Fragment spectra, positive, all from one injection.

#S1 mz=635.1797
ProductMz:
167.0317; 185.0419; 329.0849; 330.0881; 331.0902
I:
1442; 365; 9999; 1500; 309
Ion formula probably C24H36NaO18+. (p = 0.66). Eluted at 24 s.
Fragment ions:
  167.0317 C6H8NaO4+
  329.0849 C12H18NaO9+

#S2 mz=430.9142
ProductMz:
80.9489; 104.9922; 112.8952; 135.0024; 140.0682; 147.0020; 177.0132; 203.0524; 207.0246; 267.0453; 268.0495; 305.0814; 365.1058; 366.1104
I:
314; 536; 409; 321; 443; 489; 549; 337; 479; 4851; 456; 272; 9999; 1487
Probably not a sample metabolite as such: salt cluster ion, C6H6O12Na7+. This scan alone may not settle the call. (p = 0.83). Eluted at 15 s.

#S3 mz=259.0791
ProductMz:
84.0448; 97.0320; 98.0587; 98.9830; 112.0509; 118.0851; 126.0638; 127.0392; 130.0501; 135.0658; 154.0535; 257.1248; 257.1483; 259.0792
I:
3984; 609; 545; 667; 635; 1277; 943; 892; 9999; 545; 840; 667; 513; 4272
By mass alone: 135.0658 C5H11O4+, 130.0501 C5H8NO3+, 112.0509 C4H6N3O+, 84.0448 C4H6NO+. Often a marker: 84.0448 (glutamate or glutamine fragment); isomers are possible. Formula candidates: C7H11N6O5+ (score 0.08, explains 68%). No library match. Eluted at 19 s.

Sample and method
Source given for the study: food metagenome
MS platform: maXis
Preparation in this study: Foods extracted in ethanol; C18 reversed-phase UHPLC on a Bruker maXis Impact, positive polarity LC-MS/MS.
Dose: 1x dilution
Extract: ethanol
Method: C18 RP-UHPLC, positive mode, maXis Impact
Material: food
Project: FOOD Project - Plate 1
Keywords: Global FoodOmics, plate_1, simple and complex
